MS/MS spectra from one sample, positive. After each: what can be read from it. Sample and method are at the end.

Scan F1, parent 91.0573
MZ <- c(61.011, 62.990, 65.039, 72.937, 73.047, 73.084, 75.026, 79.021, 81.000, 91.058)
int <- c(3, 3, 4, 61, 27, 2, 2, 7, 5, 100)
Mass differences fit H2O to 73.047. It comes off at 57 s.

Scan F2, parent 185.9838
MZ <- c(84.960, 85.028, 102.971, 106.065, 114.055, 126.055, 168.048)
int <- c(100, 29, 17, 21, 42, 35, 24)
No annotation. It comes off at 74 s.

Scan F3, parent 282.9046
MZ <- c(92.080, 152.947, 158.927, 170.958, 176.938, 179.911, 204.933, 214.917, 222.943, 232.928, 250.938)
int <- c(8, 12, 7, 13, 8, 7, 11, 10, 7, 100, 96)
Likely inorganic or metal-containing ion. It comes off at 82 s.

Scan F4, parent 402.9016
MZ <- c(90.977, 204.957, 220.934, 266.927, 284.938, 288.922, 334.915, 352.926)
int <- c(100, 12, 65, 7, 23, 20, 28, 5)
Likely inorganic or metal-containing ion. It comes off at 82 s.

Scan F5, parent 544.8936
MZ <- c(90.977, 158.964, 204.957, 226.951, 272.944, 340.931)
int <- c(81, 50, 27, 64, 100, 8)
Likely inorganic or metal-containing ion. It comes off at 83 s.

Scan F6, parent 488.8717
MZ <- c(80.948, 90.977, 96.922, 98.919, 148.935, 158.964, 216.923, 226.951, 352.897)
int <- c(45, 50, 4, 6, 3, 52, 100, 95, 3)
Likely inorganic or metal-containing ion. It comes off at 86 s.

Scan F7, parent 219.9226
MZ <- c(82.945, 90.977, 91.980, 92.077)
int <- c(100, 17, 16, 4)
Likely inorganic or metal-containing ion. It comes off at 87 s.

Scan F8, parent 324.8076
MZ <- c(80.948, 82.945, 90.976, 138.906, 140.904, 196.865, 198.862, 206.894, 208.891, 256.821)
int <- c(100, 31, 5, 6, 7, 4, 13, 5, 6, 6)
Likely inorganic or metal-containing ion. It comes off at 89 s.

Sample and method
Source: Homo sapiens
Sample metadata: method: LC-MS/MS positive, data-dependent MS2 setting IE0; material: serum (reference material SRM 971)
Project: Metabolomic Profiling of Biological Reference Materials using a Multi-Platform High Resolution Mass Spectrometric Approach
